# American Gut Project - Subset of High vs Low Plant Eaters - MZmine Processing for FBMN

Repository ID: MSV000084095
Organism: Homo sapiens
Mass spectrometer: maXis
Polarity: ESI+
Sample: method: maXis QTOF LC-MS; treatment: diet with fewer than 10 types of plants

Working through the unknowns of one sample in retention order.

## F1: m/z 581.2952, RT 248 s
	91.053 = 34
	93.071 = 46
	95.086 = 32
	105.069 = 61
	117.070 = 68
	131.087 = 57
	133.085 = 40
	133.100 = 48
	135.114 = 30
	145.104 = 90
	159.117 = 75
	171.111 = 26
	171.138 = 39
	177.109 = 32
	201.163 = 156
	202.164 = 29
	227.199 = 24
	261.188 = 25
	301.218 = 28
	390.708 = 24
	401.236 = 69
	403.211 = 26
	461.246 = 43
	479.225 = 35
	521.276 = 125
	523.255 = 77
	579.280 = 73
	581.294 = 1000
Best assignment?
Precursor loses C2H4O2 to 521.276. Assigned ions: 523.255 C27H39O10+, 521.276 C28H41O9+, 201.163 C15H21+. Ion formula probably C30H45O11+.
Candidates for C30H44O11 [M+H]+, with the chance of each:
  CC12CCC3C(CCC4(O)CC(OC5OC(CO)C(O)C(O)C5O)CCC34CO)C1(O)CCC2c1ccc(=O)oc1: 0.13
  none of these: 0.87

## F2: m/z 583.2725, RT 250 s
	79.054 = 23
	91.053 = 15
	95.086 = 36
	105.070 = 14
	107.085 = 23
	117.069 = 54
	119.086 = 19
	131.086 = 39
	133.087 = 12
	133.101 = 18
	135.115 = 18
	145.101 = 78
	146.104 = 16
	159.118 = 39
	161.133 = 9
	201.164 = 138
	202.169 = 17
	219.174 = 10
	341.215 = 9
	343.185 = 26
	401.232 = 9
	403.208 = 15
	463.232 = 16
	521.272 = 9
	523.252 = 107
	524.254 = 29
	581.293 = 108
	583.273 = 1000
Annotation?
Precursor loses C2H4O2 to 523.252, C6H12O6 to 403.208. Small ions: 145.101 C11H13+, 131.086 C10H11+, 117.069 C9H9+.

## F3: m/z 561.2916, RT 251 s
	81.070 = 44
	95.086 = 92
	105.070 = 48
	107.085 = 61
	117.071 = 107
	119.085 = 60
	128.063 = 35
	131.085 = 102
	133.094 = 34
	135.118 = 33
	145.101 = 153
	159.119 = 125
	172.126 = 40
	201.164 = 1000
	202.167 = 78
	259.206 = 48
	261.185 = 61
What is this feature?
Small ions: 145.101 C11H13+, 131.085 C10H11+, 117.071 C9H9+.

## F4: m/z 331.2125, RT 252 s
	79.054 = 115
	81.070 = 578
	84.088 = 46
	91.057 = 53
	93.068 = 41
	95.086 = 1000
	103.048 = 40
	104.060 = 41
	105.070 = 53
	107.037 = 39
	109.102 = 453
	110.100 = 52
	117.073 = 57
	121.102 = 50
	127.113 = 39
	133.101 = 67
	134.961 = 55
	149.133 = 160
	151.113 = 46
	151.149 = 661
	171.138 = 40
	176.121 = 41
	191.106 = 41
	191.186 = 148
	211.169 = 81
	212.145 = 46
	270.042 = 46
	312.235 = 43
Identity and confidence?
Precursor loses C6H12O6 to 151.149. Ion formula probably C17H31O6+.

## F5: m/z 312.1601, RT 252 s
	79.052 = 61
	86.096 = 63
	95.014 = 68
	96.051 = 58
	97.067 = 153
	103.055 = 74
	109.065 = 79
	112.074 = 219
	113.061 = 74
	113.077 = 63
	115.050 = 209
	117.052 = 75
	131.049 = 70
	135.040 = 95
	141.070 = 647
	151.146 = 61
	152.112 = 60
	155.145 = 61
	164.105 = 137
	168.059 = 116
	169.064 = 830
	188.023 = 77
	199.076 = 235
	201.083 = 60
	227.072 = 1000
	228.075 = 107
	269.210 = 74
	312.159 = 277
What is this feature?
Ion formula C19H22NO3+; adduct and structure open. This scan alone may not settle the call.

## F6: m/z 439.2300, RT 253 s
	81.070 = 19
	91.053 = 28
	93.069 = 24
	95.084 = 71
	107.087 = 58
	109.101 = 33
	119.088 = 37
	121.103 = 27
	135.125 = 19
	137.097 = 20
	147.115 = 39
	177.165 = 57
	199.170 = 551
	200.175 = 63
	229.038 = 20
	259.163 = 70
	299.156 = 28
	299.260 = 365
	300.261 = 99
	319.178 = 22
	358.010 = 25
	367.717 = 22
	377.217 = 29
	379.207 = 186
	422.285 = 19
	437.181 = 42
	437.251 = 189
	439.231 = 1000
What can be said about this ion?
Precursor loses C2H4O2 to 379.207. Peaks explained: 379.207 C19H32NaO6+, 377.217 C18H33O8+, 199.170 C12H23O2+, 109.101 C8H13+. Ion formula probably C21H36NaO8+.

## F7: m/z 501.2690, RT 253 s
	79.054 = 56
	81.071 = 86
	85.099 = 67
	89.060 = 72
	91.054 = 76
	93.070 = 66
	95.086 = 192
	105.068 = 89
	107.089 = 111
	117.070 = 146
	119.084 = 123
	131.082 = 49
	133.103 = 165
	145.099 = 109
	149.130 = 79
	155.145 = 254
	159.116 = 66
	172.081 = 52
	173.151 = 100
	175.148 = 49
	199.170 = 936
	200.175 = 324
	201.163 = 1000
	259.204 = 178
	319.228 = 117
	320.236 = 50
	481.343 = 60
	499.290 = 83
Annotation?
Ion formula probably C25H41O10+. The call may need more than this one scan.

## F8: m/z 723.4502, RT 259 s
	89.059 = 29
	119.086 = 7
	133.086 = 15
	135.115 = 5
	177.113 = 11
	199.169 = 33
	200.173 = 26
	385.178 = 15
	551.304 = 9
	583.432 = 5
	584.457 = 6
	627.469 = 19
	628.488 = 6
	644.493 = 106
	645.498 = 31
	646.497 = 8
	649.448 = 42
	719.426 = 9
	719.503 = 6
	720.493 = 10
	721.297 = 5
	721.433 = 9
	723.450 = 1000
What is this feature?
Precursor loses C2H2O3 to 649.448. Small ions: 133.086 C6H13O3+, 119.086 C9H11+, 89.059 C4H9O2+. Often a marker: 89.059 (polyethylene glycol unit); isomers are possible.
